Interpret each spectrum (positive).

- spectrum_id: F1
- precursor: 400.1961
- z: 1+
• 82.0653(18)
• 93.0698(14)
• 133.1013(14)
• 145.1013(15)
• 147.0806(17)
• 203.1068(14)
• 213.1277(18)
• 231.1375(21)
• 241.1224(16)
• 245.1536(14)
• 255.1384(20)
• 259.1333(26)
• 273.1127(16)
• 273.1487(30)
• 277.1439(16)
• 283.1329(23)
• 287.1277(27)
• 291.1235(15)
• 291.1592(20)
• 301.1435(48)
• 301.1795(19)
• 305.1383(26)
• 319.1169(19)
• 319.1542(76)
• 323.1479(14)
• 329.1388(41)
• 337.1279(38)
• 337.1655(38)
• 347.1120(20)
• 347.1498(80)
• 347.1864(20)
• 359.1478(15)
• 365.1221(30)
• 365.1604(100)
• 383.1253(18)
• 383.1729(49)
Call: Low-mass fragments fit 145.1013 C11H13+, 133.1013 C10H13+, 93.0698 C7H9+, 82.0653 C5H8N+. No formula scored well. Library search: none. RT 329 s.

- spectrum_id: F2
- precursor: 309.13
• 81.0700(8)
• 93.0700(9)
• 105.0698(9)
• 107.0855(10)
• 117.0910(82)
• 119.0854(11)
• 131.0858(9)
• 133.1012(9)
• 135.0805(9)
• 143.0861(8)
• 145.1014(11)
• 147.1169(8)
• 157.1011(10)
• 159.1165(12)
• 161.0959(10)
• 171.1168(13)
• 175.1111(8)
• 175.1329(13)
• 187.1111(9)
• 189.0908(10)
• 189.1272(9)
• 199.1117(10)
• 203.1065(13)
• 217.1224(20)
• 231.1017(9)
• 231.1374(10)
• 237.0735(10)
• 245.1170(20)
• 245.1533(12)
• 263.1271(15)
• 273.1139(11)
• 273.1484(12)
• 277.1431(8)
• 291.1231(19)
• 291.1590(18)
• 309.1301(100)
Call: Low-mass fragments fit 171.1168 C13H15+, 159.1165 C12H15+, 145.1014 C11H13+, 119.0854 C9H11+, 117.0910 C6H13O2+. No formula scored well. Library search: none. RT 332 s.

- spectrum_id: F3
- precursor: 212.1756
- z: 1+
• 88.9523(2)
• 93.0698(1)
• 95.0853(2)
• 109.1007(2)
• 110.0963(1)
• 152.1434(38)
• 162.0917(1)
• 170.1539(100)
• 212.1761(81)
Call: Low-mass fragments fit 170.1539 C10H20NO+, 152.1434 C10H18N+. No formula scored well. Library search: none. RT 333 s.

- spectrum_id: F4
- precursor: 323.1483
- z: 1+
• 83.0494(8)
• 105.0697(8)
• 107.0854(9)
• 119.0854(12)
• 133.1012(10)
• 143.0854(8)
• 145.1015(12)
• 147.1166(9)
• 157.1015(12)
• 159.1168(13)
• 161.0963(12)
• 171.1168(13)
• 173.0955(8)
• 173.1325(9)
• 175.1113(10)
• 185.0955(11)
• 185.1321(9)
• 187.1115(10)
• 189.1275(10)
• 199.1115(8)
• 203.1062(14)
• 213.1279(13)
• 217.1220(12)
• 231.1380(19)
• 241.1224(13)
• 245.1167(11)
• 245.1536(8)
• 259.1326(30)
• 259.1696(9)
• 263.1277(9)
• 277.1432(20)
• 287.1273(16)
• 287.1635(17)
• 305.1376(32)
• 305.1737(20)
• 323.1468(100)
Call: Low-mass fragments fit 171.1168 C13H15+, 159.1168 C12H15+, 157.1015 C12H13+, 145.1015 C11H13+, 119.0854 C9H11+. No formula scored well. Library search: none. RT 335 s.

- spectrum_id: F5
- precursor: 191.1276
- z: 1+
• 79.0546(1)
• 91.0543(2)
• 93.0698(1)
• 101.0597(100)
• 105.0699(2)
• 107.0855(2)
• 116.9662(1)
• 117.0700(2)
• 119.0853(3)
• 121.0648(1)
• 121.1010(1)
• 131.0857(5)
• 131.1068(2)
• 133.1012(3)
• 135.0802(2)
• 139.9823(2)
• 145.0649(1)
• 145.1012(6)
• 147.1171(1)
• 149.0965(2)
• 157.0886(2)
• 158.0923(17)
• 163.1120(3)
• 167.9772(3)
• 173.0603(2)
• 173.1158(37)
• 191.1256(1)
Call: Low-mass fragments fit 101.0597 C5H9O2+. No formula scored well. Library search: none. RT 336 s.

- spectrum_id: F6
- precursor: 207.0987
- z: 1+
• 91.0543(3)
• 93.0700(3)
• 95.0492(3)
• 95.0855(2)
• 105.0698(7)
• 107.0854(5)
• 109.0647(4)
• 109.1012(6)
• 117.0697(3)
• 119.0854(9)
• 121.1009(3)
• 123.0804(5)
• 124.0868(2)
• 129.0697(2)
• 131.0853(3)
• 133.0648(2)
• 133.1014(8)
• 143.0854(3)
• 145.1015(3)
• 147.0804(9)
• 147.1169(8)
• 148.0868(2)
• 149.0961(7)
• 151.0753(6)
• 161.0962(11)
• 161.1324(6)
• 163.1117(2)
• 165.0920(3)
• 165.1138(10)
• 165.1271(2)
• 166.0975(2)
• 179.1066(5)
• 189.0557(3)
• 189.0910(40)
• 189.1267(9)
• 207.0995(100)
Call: Low-mass fragments fit 123.0804 C8H11O+, 109.1012 C8H13+, 109.0647 C7H9O+, 107.0854 C8H11+, 95.0492 C6H7O+. No formula scored well. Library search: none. RT 337 s.

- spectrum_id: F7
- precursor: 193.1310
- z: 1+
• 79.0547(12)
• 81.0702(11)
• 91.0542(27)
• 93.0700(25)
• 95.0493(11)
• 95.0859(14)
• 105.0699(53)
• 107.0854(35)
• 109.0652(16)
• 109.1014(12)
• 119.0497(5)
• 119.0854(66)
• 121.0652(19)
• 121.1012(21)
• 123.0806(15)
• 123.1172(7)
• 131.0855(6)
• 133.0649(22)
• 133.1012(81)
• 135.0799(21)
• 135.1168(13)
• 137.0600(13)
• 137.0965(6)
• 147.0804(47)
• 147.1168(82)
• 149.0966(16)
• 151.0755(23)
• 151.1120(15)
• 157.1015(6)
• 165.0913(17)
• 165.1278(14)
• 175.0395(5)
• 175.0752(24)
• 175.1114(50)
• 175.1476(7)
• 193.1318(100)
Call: Low-mass fragments fit 123.1172 C9H15+, 109.1014 C8H13+, 95.0859 C7H11+, 81.0702 C6H9+. No formula scored well. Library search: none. RT 337 s.

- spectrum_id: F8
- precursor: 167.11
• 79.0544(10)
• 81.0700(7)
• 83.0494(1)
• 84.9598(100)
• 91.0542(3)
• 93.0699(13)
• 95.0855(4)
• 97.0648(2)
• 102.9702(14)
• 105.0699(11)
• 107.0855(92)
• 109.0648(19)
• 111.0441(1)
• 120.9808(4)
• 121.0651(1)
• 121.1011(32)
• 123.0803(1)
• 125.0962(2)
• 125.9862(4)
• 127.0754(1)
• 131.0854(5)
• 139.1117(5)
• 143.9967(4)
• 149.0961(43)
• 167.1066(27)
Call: No formula scored well. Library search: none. RT 338 s.

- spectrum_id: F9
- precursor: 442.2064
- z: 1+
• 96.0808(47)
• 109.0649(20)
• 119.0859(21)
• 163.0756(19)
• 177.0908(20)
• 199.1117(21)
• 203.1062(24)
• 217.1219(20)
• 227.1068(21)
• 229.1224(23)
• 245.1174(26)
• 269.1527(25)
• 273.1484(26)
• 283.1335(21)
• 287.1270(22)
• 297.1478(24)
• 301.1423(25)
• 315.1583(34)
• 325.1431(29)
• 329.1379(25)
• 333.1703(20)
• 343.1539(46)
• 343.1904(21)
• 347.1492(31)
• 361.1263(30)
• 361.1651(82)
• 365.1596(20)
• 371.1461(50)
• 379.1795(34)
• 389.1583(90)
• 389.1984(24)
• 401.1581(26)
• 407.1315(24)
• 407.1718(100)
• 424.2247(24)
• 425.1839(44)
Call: Low-mass fragments fit 119.0859 C9H11+, 109.0649 C7H9O+, 96.0808 C6H10N+. No formula scored well. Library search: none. RT 341 s.

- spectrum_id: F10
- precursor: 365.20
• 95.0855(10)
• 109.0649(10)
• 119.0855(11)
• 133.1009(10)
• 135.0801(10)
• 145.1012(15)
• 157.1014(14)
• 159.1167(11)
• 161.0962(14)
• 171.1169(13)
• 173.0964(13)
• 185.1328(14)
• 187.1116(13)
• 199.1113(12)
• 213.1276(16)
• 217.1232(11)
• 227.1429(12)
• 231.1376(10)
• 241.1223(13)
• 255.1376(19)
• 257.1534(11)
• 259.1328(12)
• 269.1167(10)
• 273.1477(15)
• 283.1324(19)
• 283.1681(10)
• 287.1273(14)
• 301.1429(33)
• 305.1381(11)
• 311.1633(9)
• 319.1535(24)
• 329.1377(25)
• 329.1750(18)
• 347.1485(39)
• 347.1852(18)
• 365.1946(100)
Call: Reads as calcium adduct ion (CaC16H36NO3Cl+). (p = 0.65). RT 341 s.

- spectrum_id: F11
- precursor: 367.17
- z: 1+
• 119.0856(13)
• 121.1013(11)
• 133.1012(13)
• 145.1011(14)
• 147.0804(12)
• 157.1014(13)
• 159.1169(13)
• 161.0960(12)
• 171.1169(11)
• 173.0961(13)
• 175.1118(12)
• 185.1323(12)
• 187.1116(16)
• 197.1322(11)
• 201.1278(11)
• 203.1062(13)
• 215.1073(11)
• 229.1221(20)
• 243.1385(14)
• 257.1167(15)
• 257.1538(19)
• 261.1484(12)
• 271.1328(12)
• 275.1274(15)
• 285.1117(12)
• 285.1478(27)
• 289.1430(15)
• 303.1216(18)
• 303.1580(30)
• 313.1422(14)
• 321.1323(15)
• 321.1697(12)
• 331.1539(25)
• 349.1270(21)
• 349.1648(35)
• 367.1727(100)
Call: Reads as calcium adduct ion (CaC14H33NO5S+). (p = 0.51). RT 341 s.

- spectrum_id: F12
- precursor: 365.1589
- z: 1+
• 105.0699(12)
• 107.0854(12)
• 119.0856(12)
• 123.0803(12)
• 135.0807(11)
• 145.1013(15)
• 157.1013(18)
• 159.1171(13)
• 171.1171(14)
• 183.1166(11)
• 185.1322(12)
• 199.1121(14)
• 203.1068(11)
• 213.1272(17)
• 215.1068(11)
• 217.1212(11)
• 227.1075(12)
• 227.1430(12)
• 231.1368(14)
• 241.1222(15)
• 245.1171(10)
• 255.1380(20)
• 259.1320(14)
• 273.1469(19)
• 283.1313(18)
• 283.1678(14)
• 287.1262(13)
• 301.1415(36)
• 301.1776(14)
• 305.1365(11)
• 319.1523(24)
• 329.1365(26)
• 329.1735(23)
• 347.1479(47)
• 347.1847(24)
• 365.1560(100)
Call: Low-mass fragments fit 171.1171 C13H15+, 159.1171 C12H15+, 157.1013 C12H13+, 145.1013 C11H13+, 107.0854 C8H11+. No formula scored well. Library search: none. RT 342 s.

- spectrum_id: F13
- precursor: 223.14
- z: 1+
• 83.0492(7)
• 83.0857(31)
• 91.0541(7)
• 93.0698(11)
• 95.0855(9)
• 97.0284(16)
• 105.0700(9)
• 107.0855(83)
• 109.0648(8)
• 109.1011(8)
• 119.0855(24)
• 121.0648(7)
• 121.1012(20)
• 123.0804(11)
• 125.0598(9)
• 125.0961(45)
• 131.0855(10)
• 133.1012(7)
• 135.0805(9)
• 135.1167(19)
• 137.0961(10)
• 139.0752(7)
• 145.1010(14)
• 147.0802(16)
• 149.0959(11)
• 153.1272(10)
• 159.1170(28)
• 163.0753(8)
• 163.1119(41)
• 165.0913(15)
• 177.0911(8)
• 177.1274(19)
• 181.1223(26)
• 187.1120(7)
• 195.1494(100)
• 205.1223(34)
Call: Low-mass fragments fit 153.1272 C10H17O+, 125.0961 C8H13O+, 109.1011 C8H13+, 95.0855 C7H11+, 83.0857 C6H11+. No formula scored well. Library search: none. RT 342 s.

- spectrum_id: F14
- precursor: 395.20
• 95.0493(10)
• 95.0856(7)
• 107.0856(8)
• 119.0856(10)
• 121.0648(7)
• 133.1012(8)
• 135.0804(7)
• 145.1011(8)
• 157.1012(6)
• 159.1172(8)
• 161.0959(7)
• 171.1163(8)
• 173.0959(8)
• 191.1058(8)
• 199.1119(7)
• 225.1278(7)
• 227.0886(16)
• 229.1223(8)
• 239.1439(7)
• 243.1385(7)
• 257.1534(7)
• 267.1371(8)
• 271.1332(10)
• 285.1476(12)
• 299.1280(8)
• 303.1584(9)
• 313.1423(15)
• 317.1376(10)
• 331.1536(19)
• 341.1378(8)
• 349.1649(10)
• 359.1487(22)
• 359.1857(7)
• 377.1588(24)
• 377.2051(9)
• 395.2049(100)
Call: Reads as calcium adduct ion (CaC16H37NO5S+). (p = 0.60). RT 344 s.

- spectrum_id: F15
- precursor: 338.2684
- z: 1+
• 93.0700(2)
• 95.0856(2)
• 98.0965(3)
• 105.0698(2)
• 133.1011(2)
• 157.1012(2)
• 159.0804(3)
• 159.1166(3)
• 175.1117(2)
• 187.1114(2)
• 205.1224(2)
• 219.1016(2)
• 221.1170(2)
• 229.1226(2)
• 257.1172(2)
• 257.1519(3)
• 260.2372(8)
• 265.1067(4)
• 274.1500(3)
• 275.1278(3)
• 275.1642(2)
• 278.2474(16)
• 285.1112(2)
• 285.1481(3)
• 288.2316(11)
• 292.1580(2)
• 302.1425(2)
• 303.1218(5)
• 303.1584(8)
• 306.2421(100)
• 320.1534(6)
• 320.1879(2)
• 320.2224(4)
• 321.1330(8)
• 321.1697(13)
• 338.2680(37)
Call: No formula scored well. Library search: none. RT 345 s.

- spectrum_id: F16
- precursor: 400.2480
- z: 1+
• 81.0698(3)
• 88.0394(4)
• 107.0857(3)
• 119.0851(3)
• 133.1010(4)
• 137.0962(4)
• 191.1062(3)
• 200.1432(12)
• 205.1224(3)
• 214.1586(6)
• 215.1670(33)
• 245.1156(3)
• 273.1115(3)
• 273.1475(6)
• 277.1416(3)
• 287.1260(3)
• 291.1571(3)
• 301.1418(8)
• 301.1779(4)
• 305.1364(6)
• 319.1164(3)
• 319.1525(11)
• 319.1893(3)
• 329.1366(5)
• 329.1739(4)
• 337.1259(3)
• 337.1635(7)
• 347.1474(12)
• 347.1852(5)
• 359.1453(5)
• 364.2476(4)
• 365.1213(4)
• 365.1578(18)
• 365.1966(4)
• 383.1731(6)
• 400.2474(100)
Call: Low-mass fragments fit 137.0962 C9H13O+, 133.1010 C10H13+, 119.0851 C9H11+, 107.0857 C8H11+, 88.0394 C3H6NO2+. No formula scored well. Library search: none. RT 346 s.

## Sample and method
Source given for the study: environmental samples
Acquired on: Q Exactive
Sample metadata: setting: coral reef; extract: PPL solid phase extraction; material: coral reef seawater dissolved organic matter
Title: Coral Reef DOM - HRAMP
Accession: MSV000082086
